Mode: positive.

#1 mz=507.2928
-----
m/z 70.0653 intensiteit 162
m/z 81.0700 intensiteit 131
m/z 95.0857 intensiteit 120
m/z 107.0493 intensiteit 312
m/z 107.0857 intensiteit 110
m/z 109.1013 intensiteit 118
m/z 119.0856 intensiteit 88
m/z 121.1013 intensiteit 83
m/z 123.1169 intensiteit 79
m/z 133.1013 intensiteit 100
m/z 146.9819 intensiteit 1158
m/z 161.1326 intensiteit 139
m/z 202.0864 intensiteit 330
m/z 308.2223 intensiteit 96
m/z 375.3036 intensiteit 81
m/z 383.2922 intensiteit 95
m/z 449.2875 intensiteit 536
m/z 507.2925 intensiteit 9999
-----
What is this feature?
Small ions: 161.1326 C12H17+, 133.1013 C10H13+, 123.1169 C9H15+, 121.1013 C9H13+, 119.0856 C9H11+, 109.1013 C8H13+, 107.0857 C8H11+, 107.0493 C7H7O+, 95.0857 C7H11+, 81.0700 C6H9+, 70.0653 C4H8N+. Formula: undetermined. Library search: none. Eluted at 402 s.

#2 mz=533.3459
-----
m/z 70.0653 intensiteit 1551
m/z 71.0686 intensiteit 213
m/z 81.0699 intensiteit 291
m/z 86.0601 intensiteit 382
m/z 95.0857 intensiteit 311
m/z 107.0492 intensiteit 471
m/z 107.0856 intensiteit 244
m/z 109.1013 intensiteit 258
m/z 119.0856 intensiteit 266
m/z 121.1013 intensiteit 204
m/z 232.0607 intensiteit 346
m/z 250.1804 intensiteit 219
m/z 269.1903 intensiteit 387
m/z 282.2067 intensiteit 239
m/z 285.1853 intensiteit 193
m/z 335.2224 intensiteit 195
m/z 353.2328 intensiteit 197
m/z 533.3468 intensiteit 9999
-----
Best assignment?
Small ions: 121.1013 C9H13+, 119.0856 C9H11+, 109.1013 C8H13+, 107.0856 C8H11+, 107.0492 C7H7O+, 95.0857 C7H11+, 86.0601 C4H8NO+, 81.0699 C6H9+, 70.0653 C4H8N+. Formula: undetermined. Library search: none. Eluted at 407 s.

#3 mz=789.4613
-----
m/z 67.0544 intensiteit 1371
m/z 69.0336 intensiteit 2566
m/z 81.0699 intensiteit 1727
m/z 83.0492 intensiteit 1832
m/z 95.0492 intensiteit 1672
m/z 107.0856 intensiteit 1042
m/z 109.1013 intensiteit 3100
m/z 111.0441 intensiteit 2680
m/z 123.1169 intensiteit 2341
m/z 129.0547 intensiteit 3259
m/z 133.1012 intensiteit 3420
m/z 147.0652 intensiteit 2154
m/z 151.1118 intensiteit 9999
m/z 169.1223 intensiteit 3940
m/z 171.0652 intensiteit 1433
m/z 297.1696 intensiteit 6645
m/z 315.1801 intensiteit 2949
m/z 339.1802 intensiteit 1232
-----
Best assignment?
Small ions: 171.0652 C8H11O4+, 169.1223 C10H17O2+, 151.1118 C10H15O+, 147.0652 C6H11O4+, 133.1012 C10H13+, 129.0547 C6H9O3+, 123.1169 C9H15+, 111.0441 C6H7O2+, 109.1013 C8H13+, 107.0856 C8H11+, 95.0492 C6H7O+, 83.0492 C5H7O+, 81.0699 C6H9+, 69.0336 C4H5O+, 67.0544 C5H7+. Formula: undetermined. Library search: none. Eluted at 408 s.

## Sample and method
Species named by the depositors: Alternaria
Acquired on: Q Exactive
Study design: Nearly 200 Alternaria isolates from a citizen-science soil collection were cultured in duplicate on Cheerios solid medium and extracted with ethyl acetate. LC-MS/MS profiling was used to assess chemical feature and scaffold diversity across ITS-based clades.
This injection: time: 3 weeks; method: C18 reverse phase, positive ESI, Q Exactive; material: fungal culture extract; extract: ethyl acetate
Project: Chemical and Genetic Fungal Diversity
